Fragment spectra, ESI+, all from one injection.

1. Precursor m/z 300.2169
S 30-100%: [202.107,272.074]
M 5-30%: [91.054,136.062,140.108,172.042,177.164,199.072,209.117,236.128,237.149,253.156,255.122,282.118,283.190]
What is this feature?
Ion formula probably C16H30NO4+. A better scan would help confirm this. Retention 2.8 min.

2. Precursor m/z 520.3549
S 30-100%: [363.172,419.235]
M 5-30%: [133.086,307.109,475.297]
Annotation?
Likely formula C30H47O4P ([M+NH4]+, ion C30H51NO4P+). Estimated probability 0.75. Retention 2.9 min.
Fragment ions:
475.297 C28H44O4P+
419.235 C24H36O4P+
363.172 C20H28O4P+
307.109 C16H20O4P+
Ranked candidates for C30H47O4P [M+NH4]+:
bis(2,4-ditert-butylphenyl) ethyl phosphate, CCOP(=O)(Oc1ccc(C(C)(C)C)cc1C(C)(C)C)Oc1ccc(C(C)(C)C)cc1C(C)(C)C: 0.37
other: 0.63

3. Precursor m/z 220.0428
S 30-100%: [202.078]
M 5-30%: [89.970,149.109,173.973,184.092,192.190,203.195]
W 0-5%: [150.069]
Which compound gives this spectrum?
Ion formula probably C11H10NO2S+. A better scan would help confirm this. Some main peaks are unassigned, so the spectrum may be mixed. Retention 2.9 min.

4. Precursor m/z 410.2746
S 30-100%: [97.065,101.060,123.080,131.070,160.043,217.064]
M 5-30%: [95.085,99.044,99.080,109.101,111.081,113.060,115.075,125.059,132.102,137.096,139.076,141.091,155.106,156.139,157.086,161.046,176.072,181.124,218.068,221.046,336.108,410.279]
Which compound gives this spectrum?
Likely formula C19H36O8 ([M+NH4]+, ion C19H40NO8+). Estimated probability 0.87. Retention 3.0 min.
Fragment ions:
410.279 C19H40NO8+ (precursor)
157.086 C8H13O3+
156.139 C9H18NO+
155.106 C9H15O2+
141.091 C8H13O2+
139.076 C8H11O2+
137.096 C9H13O+
131.070 C6H11O3+
125.059 C7H9O2+
123.080 C8H11O+
115.075 C6H11O2+
113.060 C6H9O2+
111.081 C7H11O+
109.101 C8H13+
101.060 C5H9O2+
99.080 C6H11O+
99.044 C5H7O2+
97.065 C6H9O+
95.085 C7H11+

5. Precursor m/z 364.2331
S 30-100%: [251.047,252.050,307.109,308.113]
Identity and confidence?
Composition C17H34NO7+; not identified further. A better scan would help confirm this. Some main peaks are unassigned, so the spectrum may be mixed. Retention 3.1 min.

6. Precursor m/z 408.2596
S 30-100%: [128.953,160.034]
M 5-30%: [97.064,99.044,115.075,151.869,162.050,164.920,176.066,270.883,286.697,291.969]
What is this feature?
Ion formula probably C19H38NO8+. A better scan would help confirm this. Some main peaks are unassigned, so the spectrum may be mixed. Retention 3.3 min.

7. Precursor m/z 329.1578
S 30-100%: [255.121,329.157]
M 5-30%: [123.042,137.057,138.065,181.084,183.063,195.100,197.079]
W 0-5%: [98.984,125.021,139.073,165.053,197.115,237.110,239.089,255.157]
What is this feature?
Ion formula probably C14H26NaO7+. A better scan would help confirm this. Estimated probability 0.70. Retention 3.4 min.
Fragment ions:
329.157 C14H26NaO7+ (precursor)
255.157 C12H24NaO4+
255.121 C11H20NaO5+
237.110 C11H18NaO4+
197.115 C9H18NaO3+
197.079 C8H14NaO4+
195.100 C9H16NaO3+
183.063 C7H12NaO4+
181.084 C8H14NaO3+
165.053 C7H10NaO3+
137.057 C6H10NaO2+
125.021 C4H6NaO3+
123.042 C5H8NaO2+

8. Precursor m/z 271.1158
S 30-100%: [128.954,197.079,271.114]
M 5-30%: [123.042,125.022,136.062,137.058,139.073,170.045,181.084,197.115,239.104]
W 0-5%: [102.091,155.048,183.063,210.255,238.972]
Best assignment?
Precursor loses C2H2O3 to 197.115, C5H8O4 to 139.073. Retention 3.4 min.

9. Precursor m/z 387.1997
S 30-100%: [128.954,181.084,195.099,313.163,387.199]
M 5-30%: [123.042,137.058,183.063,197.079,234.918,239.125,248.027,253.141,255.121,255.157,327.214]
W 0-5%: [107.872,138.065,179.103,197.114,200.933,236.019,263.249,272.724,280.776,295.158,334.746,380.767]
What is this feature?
Ion formula probably C17H32NaO8+. A better scan would help confirm this. Estimated probability 0.66. Retention 3.4 min.
Fragment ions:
387.199 C17H32NaO8+ (precursor)
313.163 C14H26NaO6+
255.157 C12H24NaO4+
255.121 C11H20NaO5+
253.141 C12H22NaO4+
239.125 C11H20NaO4+
197.079 C8H14NaO4+
195.099 C9H16NaO3+
183.063 C7H12NaO4+
181.084 C8H14NaO3+
137.058 C6H10NaO2+
123.042 C5H8NaO2+

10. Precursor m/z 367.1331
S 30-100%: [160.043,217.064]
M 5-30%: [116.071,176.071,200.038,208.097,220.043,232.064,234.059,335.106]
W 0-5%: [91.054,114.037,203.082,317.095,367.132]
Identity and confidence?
Likely COC(=O)C(NC(=O)Cc1ccccc1)C1NC(C(=O)O)C(C)(C)S1 (C17H22N2O5S, [M+H]+). Likely class: Carboxylic acids and derivatives. Estimated probability 0.72. Retention 3.5 min.
Fragment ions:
367.132 C17H23N2O5S+ (precursor)
335.106 C16H19N2O4S+
317.095 C16H17N2O3S+
234.059 C12H12NO2S+
232.064 C9H14NO4S+
220.043 C11H10NO2S+
208.097 C11H14NO3+
203.082 C11H11N2O2+
200.038 C8H10NO3S+
176.071 C10H10NO2+
160.043 C6H10NO2S+
116.071 C5H10NO2+
114.037 C5H8NS+
Ranked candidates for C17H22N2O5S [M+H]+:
COC(=O)C(NC(=O)Cc1ccccc1)C1NC(C(=O)O)C(C)(C)S1: 0.72
other: 0.28

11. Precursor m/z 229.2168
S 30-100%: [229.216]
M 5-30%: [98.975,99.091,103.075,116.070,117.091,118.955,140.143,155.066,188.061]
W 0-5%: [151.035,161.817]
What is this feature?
Fragments with one fitting formula: 117.091 C6H13O2+, 103.075 C5H11O2+. Retention 3.7 min.

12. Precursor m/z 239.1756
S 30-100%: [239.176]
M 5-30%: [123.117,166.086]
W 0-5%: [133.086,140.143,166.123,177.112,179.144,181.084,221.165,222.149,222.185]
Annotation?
Ion formula probably C13H23N2O2+. Estimated probability 0.51. Retention 3.9 min.
Fragment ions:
239.176 C13H23N2O2+ (precursor)
222.149 C13H20NO2+
221.165 C13H21N2O+
179.144 C12H19O+
166.123 C10H16NO+
166.086 C9H12NO2+
140.143 C9H18N+
123.117 C9H15+
Ranked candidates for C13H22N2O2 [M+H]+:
1-(2,2,6,6-tetramethylpiperidin-4-yl)pyrrolidine-2,5-dione, CC1(C)CC(N2C(=O)CCC2=O)CC(C)(C)N1: 0.18
1-(2,2,6,6-tetramethylpiperidin-4-yl)pyrrolidine-2,4-dione, CC1(C)CC(N2CC(=O)CC2=O)CC(C)(C)N1: 0.04
other: 0.78

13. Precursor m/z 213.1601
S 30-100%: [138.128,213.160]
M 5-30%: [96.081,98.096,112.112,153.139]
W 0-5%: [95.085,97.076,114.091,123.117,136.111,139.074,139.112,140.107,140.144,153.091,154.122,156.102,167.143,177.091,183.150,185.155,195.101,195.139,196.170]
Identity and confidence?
Ion formula probably C11H21N2O2+. Estimated probability 0.73. Retention 4.0 min.
Fragment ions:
213.160 C11H21N2O2+ (precursor)
183.150 C10H19N2O+
156.102 C8H14NO2+
154.122 C9H16NO+
153.139 C9H17N2+
153.091 C9H13O2+
140.144 C9H18N+
140.107 C8H14NO+
139.112 C9H15O+
138.128 C9H16N+
136.111 C9H14N+
123.117 C9H15+
114.091 C6H12NO+
112.112 C7H14N+
98.096 C6H12N+
96.081 C6H10N+
95.085 C7H11+

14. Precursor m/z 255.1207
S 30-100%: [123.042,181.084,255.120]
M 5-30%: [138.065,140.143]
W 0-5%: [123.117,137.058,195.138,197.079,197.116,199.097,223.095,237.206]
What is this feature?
Ion formula probably C11H20NaO5+. Estimated probability 0.65. Retention 4.1 min.
Fragment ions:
255.120 C11H20NaO5+ (precursor)
181.084 C8H14NaO3+
123.042 C5H8NaO2+

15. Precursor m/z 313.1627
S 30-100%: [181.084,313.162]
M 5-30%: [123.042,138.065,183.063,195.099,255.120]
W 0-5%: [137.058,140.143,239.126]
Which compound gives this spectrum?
Likely formula C14H26O6 ([M+Na]+, ion C14H26NaO6+). Estimated probability 0.88. Retention 4.2 min.
Fragment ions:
313.162 C14H26NaO6+ (precursor)
255.120 C11H20NaO5+
239.126 C11H20NaO4+
195.099 C9H16NaO3+
183.063 C7H12NaO4+
181.084 C8H14NaO3+
123.042 C5H8NaO2+

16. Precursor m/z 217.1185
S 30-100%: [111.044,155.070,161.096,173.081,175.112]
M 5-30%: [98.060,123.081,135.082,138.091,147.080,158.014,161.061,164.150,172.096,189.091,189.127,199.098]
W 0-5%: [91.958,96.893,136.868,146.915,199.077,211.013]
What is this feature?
Precursor loses CH3NO to 172.096. Fragments with one fitting formula: 155.070 C8H11O3+, 111.044 C6H7O2+. Retention 4.2 min.

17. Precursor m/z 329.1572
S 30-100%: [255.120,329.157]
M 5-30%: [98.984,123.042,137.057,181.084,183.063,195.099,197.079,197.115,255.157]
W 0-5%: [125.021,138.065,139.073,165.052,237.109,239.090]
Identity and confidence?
Ranked ion formulas (unconfirmed): C14H26NaO7+ (100% of fragment height). Precursor loses C5H8O4 to 197.115. Retention 4.4 min.

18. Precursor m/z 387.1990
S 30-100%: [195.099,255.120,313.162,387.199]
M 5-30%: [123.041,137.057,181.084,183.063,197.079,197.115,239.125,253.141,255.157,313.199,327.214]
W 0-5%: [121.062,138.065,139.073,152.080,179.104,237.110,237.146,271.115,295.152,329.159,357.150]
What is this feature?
Likely formula C17H32O8 ([M+Na]+, ion C17H32NaO8+). Estimated probability 0.86. Retention 4.4 min.
Fragment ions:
387.199 C17H32NaO8+ (precursor)
313.199 C15H30NaO5+
313.162 C14H26NaO6+
295.152 C14H24NaO5+
271.115 C11H20NaO6+
255.157 C12H24NaO4+
255.120 C11H20NaO5+
253.141 C12H22NaO4+
239.125 C11H20NaO4+
197.115 C9H18NaO3+
197.079 C8H14NaO4+
195.099 C9H16NaO3+
183.063 C7H12NaO4+
181.084 C8H14NaO3+
179.104 C9H16NaO2+
139.073 C6H12NaO2+
137.057 C6H10NaO2+
123.041 C5H8NaO2+

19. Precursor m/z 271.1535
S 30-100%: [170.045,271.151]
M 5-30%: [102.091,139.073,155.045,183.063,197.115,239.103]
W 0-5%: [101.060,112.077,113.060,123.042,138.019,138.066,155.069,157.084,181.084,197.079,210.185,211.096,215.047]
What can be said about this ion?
Fragments with one fitting formula: 138.066 C6H8N3O+, 113.060 C6H9O2+, 102.091 C5H12NO+, 101.060 C5H9O2+. Retention 4.5 min.

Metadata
Source: Homo sapiens
Mass spectrometer: LTQ Orbitrap Velos
Material: primary lung fibroblasts
Time: 36 h
Treatment: mock infection (no virus)
Method: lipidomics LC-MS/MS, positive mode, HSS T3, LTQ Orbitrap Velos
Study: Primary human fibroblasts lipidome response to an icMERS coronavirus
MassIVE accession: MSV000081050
